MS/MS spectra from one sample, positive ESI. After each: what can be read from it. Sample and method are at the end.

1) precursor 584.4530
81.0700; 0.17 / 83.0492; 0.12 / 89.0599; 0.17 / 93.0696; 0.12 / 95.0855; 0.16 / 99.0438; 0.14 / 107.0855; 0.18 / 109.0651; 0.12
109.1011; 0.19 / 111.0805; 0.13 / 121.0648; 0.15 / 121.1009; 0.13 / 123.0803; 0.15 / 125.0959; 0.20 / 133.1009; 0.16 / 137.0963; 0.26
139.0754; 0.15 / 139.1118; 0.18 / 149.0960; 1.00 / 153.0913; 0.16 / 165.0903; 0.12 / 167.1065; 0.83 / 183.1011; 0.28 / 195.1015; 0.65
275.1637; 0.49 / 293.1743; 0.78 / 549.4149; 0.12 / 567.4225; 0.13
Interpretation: Fragments: 293.1743 C17H25O4+, 167.1065 C10H15O2+, 149.0960 C10H13O+. Best ion formula, uncertain: C33H62NO7+. Confidence 0.58. RT 8.4 min.

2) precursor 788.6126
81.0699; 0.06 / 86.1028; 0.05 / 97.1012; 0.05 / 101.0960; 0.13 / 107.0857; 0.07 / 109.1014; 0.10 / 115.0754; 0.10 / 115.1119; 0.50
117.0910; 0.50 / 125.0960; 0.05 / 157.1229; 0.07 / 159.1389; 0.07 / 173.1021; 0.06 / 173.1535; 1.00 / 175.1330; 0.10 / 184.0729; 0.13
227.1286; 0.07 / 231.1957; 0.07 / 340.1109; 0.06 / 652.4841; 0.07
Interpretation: Ion C40H86NO13+, likely [M+NH4]+ of C40H82O13; structure open. This scan alone may not settle the call. Confidence 0.80. RT 7.4 min.
Structure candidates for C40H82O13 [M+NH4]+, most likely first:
  CCCCCCCCCCCCCCCCOCCOCCOCCOCCOCCOCCOCCOCCOCCOCCOCCOCCO 0.28
  CCCCCCCCC(CCCCCC)COCCOCCOCCOCCOCCOCCOCCOCCOCCOCCOCCOCCO 0.04
  CCCCCCCCCCCCC(CC)COCCOCCOCCOCCOCCOCCOCCOCCOCCOCCOCCOCCO 0.03
  none of these 0.65

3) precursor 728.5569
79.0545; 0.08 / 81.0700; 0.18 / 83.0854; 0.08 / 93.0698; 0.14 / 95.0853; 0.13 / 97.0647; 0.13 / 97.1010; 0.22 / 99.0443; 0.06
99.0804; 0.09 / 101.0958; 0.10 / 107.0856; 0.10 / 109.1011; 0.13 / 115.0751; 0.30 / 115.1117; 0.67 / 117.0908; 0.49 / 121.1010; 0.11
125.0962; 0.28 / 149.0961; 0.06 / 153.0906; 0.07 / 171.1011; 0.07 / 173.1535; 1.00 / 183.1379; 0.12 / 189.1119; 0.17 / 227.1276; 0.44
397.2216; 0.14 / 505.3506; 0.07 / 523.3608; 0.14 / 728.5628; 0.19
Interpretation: Tentative formulas, best first: C41H79NO7P+ (score 0.58, explains 100%). The first would be C41H78NO7P as [M+H]+. Low-mass fragments fit 173.1535 C10H21O2+, 117.0908 C6H13O2+, 115.1117 C7H15O+. RT 7.2 min.

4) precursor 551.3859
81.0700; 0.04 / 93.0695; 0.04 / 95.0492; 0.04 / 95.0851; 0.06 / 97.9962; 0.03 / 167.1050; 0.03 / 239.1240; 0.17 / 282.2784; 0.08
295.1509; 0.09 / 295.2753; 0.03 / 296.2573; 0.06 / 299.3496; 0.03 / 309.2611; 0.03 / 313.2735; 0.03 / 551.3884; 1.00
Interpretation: Low-mass fragments fit 95.0851 C7H11+, 95.0492 C6H7O+, 93.0695 C7H9+. RT 8.5 min.

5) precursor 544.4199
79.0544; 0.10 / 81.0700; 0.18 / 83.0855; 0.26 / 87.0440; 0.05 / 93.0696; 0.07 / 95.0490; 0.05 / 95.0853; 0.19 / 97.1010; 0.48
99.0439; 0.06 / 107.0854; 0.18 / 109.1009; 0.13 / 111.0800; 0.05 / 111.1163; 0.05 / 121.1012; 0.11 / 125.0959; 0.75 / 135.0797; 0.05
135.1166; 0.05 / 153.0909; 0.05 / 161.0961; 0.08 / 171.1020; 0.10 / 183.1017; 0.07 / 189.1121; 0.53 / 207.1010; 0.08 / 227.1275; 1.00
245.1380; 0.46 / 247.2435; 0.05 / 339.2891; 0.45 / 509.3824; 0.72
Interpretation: Best ion formula, uncertain: C30H58NO7+. RT 7.8 min.

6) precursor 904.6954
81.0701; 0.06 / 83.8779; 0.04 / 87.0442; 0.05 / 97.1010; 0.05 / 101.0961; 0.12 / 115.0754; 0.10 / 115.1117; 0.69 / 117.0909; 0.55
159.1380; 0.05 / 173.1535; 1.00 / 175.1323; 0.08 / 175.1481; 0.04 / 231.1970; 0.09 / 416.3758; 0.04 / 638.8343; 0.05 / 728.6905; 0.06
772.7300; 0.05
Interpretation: Best ion formula, uncertain: C46H98NO15+. Confidence 0.66. RT 7.7 min.
Structure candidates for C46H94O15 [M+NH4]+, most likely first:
  CCCCOCC(C)OCC(C)OCC(C)OCC(C)OCC(C)OCC(C)OCC(C)OCC(C)OCC(C)OCC(C)OCC(C)OCC(C)OCC(C)OCC(C)O 0.43
  CCCCOC(C)COC(C)COC(C)COC(C)COC(C)COC(C)COC(C)COC(C)COC(C)COC(C)COC(C)COC(C)COC(C)COC(C)CO 0.09
  none of these 0.48

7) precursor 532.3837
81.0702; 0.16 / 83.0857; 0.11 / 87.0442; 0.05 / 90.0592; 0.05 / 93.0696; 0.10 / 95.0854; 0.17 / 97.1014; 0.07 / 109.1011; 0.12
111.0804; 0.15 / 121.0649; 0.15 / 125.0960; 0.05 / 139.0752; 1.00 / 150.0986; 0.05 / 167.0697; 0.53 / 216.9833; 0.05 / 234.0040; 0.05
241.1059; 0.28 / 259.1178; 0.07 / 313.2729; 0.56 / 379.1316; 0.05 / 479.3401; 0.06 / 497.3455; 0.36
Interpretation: Best ion formula, uncertain: C28H54NO8+. RT 7.3 min.

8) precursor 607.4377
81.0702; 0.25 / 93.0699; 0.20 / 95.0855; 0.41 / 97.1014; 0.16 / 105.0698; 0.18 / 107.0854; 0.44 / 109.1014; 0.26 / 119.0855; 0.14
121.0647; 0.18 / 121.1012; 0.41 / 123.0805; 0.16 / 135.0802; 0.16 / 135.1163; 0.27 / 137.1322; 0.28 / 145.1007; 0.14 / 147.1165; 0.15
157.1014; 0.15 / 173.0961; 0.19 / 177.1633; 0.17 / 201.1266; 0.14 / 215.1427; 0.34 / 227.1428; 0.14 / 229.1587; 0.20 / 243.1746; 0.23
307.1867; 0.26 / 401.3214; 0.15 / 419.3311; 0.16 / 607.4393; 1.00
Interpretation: Tentative formulas, best first: C39H59O5+ (score 0.10, explains 95%). Low-mass fragments fit 137.1322 C10H17+, 107.0854 C8H11+, 95.0855 C7H11+. RT 7.2 min.

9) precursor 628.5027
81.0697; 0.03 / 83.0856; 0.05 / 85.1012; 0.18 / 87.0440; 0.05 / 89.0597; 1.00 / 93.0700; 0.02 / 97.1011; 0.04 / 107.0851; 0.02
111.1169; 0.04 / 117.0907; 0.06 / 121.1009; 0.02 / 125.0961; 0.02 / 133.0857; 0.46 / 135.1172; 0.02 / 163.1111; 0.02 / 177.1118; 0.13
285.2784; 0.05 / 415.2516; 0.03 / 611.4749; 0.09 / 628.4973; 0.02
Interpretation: [M+NH4]+ of C32H66O10; a weak lead is CCCCCCCCCCCCCCOCCOCCOCCOCCOCCOCCOCCOCCOCCO or something close to it. Likely class: Organooxygen compounds. Confidence 0.52. RT 7.2 min.

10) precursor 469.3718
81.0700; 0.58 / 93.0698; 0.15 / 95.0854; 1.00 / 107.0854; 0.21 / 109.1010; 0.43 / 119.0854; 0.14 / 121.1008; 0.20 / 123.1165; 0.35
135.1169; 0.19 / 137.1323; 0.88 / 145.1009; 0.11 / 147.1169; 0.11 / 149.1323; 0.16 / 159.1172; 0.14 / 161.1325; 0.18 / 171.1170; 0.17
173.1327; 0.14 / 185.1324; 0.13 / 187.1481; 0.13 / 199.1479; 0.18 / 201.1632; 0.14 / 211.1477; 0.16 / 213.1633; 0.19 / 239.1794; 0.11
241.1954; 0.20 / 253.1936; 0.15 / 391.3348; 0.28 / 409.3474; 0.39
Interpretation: Low-mass fragments fit 137.1323 C10H17+, 95.0854 C7H11+, 81.0700 C6H9+. RT 7.7 min.

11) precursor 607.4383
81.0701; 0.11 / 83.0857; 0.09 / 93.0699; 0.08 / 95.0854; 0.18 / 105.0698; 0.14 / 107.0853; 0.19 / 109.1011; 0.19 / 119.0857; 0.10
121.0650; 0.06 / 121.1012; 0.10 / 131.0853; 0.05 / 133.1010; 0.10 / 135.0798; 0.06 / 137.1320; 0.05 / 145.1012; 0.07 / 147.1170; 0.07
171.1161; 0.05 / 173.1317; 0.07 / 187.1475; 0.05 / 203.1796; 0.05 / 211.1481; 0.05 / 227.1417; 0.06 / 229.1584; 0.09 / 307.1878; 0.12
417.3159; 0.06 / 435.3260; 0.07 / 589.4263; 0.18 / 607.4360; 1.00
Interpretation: Best ion formula, uncertain: C39H59O5+. This scan alone may not settle the call. Confidence 0.82. RT 7.3 min.

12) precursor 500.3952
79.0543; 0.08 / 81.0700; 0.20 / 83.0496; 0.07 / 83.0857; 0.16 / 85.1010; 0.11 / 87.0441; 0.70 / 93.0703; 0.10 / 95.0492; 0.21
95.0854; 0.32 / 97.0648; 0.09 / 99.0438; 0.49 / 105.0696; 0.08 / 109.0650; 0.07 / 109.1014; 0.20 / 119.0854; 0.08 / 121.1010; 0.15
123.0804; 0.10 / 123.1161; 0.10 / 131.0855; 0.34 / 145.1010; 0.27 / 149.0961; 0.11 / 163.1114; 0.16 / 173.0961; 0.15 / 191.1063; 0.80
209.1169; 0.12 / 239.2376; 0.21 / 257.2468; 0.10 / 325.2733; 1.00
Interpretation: Ion C28H54NO6+, likely [M+NH4]+ of C28H50O6; structure open. Confidence 0.89. RT 7.6 min.

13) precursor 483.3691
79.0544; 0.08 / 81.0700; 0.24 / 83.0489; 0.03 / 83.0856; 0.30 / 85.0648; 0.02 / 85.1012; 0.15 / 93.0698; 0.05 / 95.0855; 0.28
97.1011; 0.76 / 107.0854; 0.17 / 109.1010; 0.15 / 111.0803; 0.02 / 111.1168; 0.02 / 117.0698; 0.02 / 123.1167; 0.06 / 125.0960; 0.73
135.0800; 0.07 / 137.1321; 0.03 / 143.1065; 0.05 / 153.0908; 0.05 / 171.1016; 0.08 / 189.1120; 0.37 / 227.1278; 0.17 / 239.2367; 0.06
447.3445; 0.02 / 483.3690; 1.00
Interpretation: Best ion formula, uncertain: C28H51O6+. This ion alone may not settle the call. Confidence 0.69. RT 7.7 min.

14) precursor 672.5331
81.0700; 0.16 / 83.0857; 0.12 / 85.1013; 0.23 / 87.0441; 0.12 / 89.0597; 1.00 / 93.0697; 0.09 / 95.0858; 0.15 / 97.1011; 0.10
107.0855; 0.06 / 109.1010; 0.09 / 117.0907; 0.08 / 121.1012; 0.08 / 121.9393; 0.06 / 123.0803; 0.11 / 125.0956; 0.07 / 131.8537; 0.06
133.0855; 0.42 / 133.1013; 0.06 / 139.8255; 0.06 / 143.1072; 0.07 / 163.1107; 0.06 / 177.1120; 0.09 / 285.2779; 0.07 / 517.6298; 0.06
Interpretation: Low-mass fragments fit 89.0597 C4H9O2+, 85.1013 C6H13+, 81.0700 C6H9+. Commonly read as 89.0597 (polyethylene glycol unit), though other structures fit. RT 7.2 min.

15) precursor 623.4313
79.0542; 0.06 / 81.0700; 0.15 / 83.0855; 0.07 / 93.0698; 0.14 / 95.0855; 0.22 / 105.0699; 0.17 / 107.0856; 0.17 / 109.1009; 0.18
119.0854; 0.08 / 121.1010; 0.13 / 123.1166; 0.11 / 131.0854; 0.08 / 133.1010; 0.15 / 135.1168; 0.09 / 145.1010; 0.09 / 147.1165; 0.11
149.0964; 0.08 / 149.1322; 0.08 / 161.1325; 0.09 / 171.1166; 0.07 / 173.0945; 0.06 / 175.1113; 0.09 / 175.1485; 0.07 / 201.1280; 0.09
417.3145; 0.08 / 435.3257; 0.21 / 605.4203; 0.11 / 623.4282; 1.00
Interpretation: Best ion formula, uncertain: C39H59O6+. Confidence 0.58. RT 7.4 min.

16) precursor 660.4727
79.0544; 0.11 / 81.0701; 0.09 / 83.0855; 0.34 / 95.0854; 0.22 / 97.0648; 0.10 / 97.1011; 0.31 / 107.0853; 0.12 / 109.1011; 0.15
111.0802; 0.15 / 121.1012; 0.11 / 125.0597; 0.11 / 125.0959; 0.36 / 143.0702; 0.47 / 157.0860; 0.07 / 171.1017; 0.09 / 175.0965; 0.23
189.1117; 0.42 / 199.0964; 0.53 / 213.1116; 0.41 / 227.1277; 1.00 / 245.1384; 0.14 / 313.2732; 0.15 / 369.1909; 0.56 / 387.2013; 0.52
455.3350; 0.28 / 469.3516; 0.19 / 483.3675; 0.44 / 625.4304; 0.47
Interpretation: Low-mass fragments fit 143.0702 C7H11O3+, 97.1011 C7H13+, 83.0855 C6H11+. RT 7.9 min.

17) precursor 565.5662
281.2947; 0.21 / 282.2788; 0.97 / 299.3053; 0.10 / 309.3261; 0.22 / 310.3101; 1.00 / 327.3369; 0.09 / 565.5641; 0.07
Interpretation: [M+H]+ of C36H72N2O2; probably N-[2-(hexadecanoylamino)ethyl]octadecanamide, CCCCCCCCCCCCCCCCCC(=O)NCCNC(=O)CCCCCCCCCCCCCCC or a near isomer. Confidence 0.73. RT 8.6 min.
Structure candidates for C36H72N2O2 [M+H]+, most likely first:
  N-[2-(hexadecanoylamino)ethyl]octadecanamide, CCCCCCCCCCCCCCCCCC(=O)NCCNC(=O)CCCCCCCCCCCCCCC 0.73
  none of these 0.27

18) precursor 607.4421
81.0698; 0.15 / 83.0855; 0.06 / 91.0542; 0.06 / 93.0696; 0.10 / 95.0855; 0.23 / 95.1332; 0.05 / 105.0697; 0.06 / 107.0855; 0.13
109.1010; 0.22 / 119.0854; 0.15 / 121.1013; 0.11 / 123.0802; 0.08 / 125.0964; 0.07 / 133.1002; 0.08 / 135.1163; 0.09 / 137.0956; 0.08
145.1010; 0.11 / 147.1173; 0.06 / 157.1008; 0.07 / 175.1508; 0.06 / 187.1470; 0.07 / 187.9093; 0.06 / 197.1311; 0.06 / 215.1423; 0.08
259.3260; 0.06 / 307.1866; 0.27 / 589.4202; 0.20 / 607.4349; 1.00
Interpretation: Low-mass fragments fit 119.0854 C9H11+, 109.1010 C8H13+, 95.0855 C7H11+. RT 7.2 min.

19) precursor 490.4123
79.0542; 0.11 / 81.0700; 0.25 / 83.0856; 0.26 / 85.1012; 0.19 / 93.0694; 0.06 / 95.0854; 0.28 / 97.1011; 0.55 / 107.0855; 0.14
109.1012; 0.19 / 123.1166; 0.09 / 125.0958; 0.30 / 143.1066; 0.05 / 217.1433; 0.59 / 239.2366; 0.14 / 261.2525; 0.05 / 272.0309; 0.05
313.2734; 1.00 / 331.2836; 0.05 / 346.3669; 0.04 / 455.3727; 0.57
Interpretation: Best ion formula, uncertain: C27H56NO6+. RT 7.8 min.

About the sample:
Source given for the study: Homo sapiens
MS platform: Q Exactive
This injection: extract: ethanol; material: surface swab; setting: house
Study: Homechem LCMS data
Repository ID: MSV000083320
